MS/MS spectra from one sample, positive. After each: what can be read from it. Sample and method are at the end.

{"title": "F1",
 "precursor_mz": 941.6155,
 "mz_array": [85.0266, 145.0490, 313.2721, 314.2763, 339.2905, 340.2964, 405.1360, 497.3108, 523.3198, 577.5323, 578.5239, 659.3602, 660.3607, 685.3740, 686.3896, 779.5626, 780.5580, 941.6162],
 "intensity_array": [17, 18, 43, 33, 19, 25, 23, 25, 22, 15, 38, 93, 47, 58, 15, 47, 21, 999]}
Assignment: Mass differences fit C6H10O5 to 779.5626. RT 9.3 min.

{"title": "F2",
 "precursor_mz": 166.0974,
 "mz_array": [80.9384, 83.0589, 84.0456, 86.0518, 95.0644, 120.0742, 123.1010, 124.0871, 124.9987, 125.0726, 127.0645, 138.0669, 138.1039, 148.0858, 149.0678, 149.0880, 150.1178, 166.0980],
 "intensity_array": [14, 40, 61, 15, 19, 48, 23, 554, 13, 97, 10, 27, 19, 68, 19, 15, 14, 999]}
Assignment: C8H12N3O+; most likely C8H11N3O as [M+H]+. No structure assigned. This scan alone may not settle the call. (p = 0.83). RT 9.3 min.
Peak assignments: 124.0871 C6H10N3+; 138.0669 C6H8N3O+; 148.0858 C8H10N3+; 166.0980 C8H12N3O+ (precursor)

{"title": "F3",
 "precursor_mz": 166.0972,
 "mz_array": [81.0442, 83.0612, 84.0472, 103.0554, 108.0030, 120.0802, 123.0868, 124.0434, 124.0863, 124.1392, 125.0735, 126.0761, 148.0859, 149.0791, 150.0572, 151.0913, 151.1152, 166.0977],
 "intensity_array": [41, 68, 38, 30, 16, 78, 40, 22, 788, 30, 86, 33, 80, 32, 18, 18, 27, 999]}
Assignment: C8H12N3O+; most likely C8H11N3O as [M+H]+. No structure assigned. This scan alone may not settle the call. (p = 0.83). RT 9.3 min.
Peak assignments: 81.0442 C4H5N2+; 83.0612 C4H7N2+; 124.0863 C6H10N3+; 148.0859 C8H10N3+; 166.0977 C8H12N3O+ (precursor)

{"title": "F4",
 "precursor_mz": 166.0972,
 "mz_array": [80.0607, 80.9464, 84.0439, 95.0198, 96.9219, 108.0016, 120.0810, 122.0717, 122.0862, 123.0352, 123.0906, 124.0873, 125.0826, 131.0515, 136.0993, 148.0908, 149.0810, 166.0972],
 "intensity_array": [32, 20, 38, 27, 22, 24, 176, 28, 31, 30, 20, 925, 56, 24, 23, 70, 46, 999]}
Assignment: C8H12N3O+; most likely C8H11N3O as [M+H]+. No structure assigned. (p = 0.86). RT 9.3 min.
Peak assignments: 84.0439 C4H6NO+; 124.0873 C6H10N3+; 166.0972 C8H12N3O+ (precursor)

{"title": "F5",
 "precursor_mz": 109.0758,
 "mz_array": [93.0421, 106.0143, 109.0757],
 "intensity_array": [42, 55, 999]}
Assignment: Best ion formula, uncertain: C6H9N2+. This scan alone may not settle the call. RT 9.4 min.

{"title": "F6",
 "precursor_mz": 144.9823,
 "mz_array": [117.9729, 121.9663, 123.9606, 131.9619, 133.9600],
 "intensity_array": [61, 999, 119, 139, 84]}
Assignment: Reads as inorganic or metal-containing ion. (p = 0.80). RT 9.4 min.

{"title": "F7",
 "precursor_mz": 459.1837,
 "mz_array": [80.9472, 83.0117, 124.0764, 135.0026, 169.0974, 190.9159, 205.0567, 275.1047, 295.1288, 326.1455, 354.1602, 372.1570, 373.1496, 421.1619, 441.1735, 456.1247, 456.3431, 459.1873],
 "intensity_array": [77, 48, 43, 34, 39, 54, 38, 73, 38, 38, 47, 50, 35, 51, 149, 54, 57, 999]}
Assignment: C20H28N4NaO7+; most likely C20H28N4O7 as [M+Na]+. No structure assigned. This ion alone may not settle the call. (p = 0.82). RT 9.5 min.
Peak assignments: 124.0764 C7H10NO+; 135.0026 C2H3N2O5+; 326.1455 C16H21N3NaO3+; 372.1570 C19H22N3O5+; 441.1735 C20H26N4NaO6+; 459.1873 C20H28N4NaO7+ (precursor)

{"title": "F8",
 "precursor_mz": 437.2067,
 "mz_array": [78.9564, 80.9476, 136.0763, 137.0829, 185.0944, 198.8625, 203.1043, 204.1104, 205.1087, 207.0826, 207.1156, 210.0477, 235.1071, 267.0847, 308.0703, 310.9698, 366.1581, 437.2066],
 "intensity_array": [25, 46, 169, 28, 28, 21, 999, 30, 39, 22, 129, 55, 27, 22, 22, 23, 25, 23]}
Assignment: C20H29N4O7+; most likely C20H28N4O7 as [M+H]+. No structure assigned. This scan alone may not settle the call. (p = 0.87). RT 9.5 min.
Chance of each structure for C20H28N4O7 [M+H]+: CC(N)C(=O)NC(Cc1ccc(O)cc1)C(=O)N1CCCC1C(=O)NC(CO)C(=O)O (in silico) (17%); none of these (83%)
Peak assignments: 136.0763 C8H10NO+; 203.1043 C11H13N3O+•; 207.1156 C16H15+; 437.2066 C20H29N4O7+ (precursor)

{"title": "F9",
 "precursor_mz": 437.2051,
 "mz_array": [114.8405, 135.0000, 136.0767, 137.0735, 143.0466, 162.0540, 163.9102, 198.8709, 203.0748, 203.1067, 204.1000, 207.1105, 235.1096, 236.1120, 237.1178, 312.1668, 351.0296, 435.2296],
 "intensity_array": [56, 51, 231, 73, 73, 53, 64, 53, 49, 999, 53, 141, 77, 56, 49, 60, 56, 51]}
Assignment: C20H29N4O7+; most likely C20H28N4O7 as [M+H]+. No structure assigned. (p = 0.88). RT 9.5 min.
Chance of each structure for C20H28N4O7 [M+H]+: CC(N)C(=O)NC(Cc1ccc(O)cc1)C(=O)N1CCCC1C(=O)NC(CO)C(=O)O (in silico) (21%); none of these (79%)
Peak assignments: 162.0540 C9H8NO2+; 203.1067 C13H15O2+; 236.1120 C9H18NO6+; 237.1178 C7H17N4O5+

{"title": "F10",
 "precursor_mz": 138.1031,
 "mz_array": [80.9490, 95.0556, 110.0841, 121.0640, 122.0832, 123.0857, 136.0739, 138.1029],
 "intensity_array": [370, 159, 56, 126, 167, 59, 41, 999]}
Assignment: Best ion formula, uncertain: C7H12N3+. RT 9.5 min.

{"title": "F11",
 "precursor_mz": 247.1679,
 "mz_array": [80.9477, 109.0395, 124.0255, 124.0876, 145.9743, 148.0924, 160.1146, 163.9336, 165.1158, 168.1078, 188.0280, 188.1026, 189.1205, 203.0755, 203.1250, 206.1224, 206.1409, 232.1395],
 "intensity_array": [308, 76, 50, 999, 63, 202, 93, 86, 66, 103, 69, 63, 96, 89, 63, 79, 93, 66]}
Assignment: Best ion formula, uncertain: C12H19N6+. This scan alone may not settle the call. (p = 0.90). RT 9.5 min.
Peak assignments: 124.0876 C6H10N3+; 206.1409 C10H16N5+

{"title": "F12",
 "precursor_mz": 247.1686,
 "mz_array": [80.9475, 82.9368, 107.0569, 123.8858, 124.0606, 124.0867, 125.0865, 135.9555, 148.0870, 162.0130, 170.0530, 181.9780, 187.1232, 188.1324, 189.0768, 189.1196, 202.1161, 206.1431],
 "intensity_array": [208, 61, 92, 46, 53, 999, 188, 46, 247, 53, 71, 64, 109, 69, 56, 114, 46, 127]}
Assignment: Best ion formula, uncertain: C12H19N6+. This scan alone may not settle the call. (p = 0.85). RT 9.6 min.
Peak assignments: 124.0867 C6H10N3+; 148.0870 C8H10N3+

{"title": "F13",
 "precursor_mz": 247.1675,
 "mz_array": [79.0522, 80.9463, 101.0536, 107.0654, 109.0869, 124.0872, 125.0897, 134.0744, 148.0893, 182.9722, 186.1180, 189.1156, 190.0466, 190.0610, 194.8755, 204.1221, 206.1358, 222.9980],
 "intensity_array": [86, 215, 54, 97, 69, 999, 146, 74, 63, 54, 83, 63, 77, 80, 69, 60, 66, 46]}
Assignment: Best ion formula, uncertain: C12H19N6+. This scan alone may not settle the call. (p = 0.86). RT 9.6 min.
Peak assignments: 124.0872 C6H10N3+

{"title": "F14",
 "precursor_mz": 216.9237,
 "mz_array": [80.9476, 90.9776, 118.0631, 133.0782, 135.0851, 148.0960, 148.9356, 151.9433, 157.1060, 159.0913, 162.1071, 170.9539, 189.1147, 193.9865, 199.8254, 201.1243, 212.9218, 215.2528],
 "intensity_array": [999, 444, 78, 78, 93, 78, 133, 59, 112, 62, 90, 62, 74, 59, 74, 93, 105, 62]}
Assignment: Reads as salt cluster ion (C2O2ClF3Na3+). (p = 0.97). RT 9.7 min.

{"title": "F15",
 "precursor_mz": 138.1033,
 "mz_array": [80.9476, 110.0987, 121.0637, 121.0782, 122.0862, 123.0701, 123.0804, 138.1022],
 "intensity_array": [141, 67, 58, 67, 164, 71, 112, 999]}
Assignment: C7H12N3+; most likely C7H11N3 as [M+H]+. No structure assigned. RT 9.8 min.

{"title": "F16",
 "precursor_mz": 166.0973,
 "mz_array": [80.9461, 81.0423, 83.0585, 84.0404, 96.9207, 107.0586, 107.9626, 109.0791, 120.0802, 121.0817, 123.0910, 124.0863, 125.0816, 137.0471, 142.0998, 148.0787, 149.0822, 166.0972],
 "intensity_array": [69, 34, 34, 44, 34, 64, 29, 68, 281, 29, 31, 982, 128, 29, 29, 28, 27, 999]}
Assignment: C8H12N3O+; most likely C8H11N3O as [M+H]+. No structure assigned. This scan alone may not settle the call. (p = 0.82). RT 9.8 min.
Peak assignments: 124.0863 C6H10N3+; 166.0972 C8H12N3O+ (precursor)

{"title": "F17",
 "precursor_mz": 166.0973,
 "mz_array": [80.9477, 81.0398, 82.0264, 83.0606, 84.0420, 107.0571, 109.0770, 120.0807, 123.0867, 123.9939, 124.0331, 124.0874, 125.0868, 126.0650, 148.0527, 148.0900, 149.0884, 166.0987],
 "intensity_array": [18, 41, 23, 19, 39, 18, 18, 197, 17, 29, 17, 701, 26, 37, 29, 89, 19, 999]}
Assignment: Candidate ion formulas, none certain: C8H12N3O+, score 0.64. If right, neutral C8H11N3O, [M+H]+. Assuming C8H12N3O+: peaks explained: 126.0650 C5H8N3O+, 124.0874 C6H10N3+. RT 9.8 min.

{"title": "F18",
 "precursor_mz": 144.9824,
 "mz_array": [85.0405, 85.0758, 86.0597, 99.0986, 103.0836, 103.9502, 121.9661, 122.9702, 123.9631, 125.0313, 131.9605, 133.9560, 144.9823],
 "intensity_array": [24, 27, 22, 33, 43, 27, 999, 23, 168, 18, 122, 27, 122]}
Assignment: Reads as inorganic or metal-containing ion. (p = 0.80). RT 9.9 min.

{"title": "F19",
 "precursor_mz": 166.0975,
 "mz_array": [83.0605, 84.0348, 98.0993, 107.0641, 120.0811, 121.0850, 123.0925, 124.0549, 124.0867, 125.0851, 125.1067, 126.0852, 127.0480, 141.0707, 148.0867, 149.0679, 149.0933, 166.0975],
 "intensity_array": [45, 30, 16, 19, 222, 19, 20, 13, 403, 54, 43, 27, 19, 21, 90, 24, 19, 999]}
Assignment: C8H12N3O+; most likely C8H11N3O as [M+H]+. No structure assigned. (p = 0.86). RT 9.9 min.
Chance of each structure for C8H11N3O [M+H]+: N-(2,4-diaminophenyl)acetamide, CC(=O)Nc1ccc(N)cc1N (5%); CC(=O)Nc1nc(N)ccc1C (in silico) (3%); CC(=O)Nc1ccc(C)c(N)n1 (in silico) (3%); CC(=O)Nc1cc(C)cc(N)n1 (in silico) (3%); none of these (86%)
Peak assignments: 83.0605 C4H7N2+; 123.0925 C7H11N2+; 124.0867 C6H10N3+; 148.0867 C8H10N3+; 166.0975 C8H12N3O+ (precursor)

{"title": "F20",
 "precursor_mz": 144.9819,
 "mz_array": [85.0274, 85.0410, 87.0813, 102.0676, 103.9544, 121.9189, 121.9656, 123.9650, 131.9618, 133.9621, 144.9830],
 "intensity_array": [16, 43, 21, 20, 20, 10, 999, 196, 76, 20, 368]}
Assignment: Reads as inorganic or metal-containing ion. (p = 0.80). RT 9.9 min.

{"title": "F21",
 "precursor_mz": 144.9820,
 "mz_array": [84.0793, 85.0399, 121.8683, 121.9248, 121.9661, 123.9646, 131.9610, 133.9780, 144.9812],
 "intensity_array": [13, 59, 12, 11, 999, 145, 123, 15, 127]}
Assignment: Reads as inorganic or metal-containing ion. (p = 0.80). RT 9.9 min.

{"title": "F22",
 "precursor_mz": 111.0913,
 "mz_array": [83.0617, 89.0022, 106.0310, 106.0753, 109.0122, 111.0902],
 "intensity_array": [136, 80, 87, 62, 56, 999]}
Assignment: Composition C6H11N2+; not identified further. This scan alone may not settle the call. RT 9.9 min.

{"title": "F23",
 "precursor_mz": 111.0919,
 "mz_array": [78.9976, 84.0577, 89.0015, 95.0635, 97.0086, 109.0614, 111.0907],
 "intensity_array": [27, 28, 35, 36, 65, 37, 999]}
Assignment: Best ion formula, uncertain: C6H11N2+. RT 10.0 min.

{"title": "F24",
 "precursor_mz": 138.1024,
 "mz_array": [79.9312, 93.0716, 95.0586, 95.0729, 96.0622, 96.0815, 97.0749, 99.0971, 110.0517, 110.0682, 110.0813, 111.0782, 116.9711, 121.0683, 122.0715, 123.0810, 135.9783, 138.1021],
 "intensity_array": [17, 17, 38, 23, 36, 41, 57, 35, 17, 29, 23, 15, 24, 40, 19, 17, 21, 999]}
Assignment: Best ion formula, uncertain: C7H12N3+. RT 10.0 min.

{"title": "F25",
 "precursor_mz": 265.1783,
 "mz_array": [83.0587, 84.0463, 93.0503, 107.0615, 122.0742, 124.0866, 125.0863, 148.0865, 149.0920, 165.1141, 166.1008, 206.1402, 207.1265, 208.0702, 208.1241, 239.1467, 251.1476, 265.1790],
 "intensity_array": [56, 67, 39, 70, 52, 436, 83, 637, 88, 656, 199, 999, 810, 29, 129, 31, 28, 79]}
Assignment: Best ion formula, uncertain: C12H21N6O+. This ion alone may not settle the call. (p = 0.77). RT 10.0 min.
Peak assignments: 124.0866 C6H10N3+; 148.0865 C8H10N3+; 165.1141 C8H13N4+; 206.1402 C10H16N5+; 265.1790 C12H21N6O+ (precursor)

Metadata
Sample origin: Escherichia coli
MS platform: maXis 4G
Study design: Bacterial isolates cultured from American Gut bloom samples on a plate were analysed by direct injection of untreated culture supernatant. The design is a survey of isolates with solvent and plate blanks, without a treatment comparison.
Preparation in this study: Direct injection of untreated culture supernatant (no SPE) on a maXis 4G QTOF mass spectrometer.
Material: culture supernatant
Extract: untreated, no SPE
Method: direct injection, maXis 4G
Setting: American Gut bloom isolates
Project: AMG Bloom Attack untreated supernatant
